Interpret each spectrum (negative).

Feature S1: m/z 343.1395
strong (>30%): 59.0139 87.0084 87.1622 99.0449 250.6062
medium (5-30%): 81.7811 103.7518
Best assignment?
The ion is C16H23O8-. The spectrum may be mixed. Observed at 1.8 min. Energy setting: 30.
Peaks:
  m/z 59.0139 C2H3O2-
  m/z 87.0084 C3H3O3-
  m/z 99.0449 C5H7O2-

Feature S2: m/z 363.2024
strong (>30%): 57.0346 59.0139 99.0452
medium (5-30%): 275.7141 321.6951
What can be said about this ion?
Ion formula probably C17H31O8-. The spectrum may be mixed. Observed at 1.8 min. Energy setting: 30.
Peaks:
  m/z 57.0346 C3H5O-
  m/z 59.0139 C2H3O2-
  m/z 99.0452 C5H7O2-

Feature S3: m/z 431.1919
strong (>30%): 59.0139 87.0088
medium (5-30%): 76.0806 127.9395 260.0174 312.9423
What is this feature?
The ion is C20H31O10-. This scan alone may not settle the call. The spectrum may be mixed. Observed at 1.8 min. Energy setting: 30.
Peaks:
  m/z 59.0139 C2H3O2-
  m/z 87.0088 C3H3O3-
  m/z 260.0174 C9H8O9-•

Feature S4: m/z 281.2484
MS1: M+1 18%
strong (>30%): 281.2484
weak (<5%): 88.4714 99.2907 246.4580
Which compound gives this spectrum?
Ion formula probably C18H33O2-. This scan alone may not settle the call. Observed at 1.8 min. Energy setting: 30.

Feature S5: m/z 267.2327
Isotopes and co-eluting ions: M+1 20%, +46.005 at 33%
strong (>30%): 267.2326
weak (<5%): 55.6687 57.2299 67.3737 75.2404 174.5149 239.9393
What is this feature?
Ion formula probably C17H31O2-. This scan alone may not settle the call. Observed at 1.8 min. Energy setting: 30.

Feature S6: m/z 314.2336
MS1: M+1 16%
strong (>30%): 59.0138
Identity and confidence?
The ion is C17H32NO4-. This scan alone may not settle the call. Observed at 1.8 min. Energy setting: 30.
Peaks:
  m/z 59.0138 C2H3O2-

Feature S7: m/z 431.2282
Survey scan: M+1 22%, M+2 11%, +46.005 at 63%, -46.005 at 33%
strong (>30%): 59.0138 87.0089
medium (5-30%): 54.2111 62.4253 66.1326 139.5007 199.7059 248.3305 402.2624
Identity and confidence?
Ion formula probably C21H35O9-. Much of the strong signal is not assigned to this ion. Observed at 1.8 min. Energy setting: 30.

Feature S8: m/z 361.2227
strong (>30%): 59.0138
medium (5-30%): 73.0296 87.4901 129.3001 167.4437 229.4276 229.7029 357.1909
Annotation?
The ion is C18H33O7-. Much of the strong signal is not assigned to this ion. The spectrum may be mixed. Observed at 1.8 min. Energy setting: 30.

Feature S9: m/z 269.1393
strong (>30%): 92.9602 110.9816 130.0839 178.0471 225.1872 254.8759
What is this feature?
Ion formula probably C14H21O5-. This scan alone may not settle the call. The spectrum may be mixed. Observed at 1.8 min. Energy setting: 30.

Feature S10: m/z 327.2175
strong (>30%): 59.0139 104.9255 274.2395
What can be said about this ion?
Ion formula probably C18H31O5-. The spectrum may be mixed. Observed at 1.8 min. Energy setting: 30.
Peaks:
  m/z 59.0139 C2H3O2-

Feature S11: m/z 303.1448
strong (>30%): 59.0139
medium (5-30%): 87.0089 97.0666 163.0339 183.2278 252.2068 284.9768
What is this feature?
Ion formula probably C14H23O7-. This scan alone may not settle the call. The spectrum may be mixed. Observed at 1.8 min. Energy setting: 30.
Peaks:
  m/z 59.0139 C2H3O2-
  m/z 87.0089 C3H3O3-
  m/z 97.0666 C6H9O-

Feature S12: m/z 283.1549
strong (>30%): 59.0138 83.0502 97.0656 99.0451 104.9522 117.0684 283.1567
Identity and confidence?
The ion is C15H23O5-. This scan alone may not settle the call. The spectrum may be mixed. Observed at 1.8 min. Energy setting: 30.
Peaks:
  m/z 59.0138 C2H3O2-
  m/z 83.0502 C5H7O-
  m/z 97.0656 C6H9O- (C9H14O4 lost)
  m/z 99.0451 C5H7O2- (C10H16O3 lost)
  m/z 283.1567 C15H23O5- precursor

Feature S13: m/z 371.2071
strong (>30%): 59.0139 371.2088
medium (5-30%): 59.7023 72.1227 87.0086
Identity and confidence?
Ion formula probably C19H31O7-. The spectrum may be mixed. Observed at 1.8 min. Energy setting: 30.
Peaks:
  m/z 59.0139 C2H3O2-
  m/z 87.0086 C3H3O3-
  m/z 371.2088 C19H31O7- precursor

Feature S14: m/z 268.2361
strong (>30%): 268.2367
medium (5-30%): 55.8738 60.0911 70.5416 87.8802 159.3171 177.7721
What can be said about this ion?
Ion formula probably C17H31O2-. What was isolated is the M+1 isotope of that ion. Observed at 1.8 min. Energy setting: 30.

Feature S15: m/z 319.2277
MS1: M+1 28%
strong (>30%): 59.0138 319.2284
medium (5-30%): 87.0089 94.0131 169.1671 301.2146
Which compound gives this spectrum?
Ion C20H31O3-, likely [M-H]- of C20H32O3; structure open. Observed at 1.9 min. Energy setting: 30.
Peaks:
  m/z 59.0138 C2H3O2-
  m/z 87.0089 C3H3O3-
  m/z 319.2284 C20H31O3- precursor

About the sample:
MS platform: Thermo Orbitrap ID-X Tribrid
Run type: pooled QC
Method: negative mode lipidomics, C18
Sample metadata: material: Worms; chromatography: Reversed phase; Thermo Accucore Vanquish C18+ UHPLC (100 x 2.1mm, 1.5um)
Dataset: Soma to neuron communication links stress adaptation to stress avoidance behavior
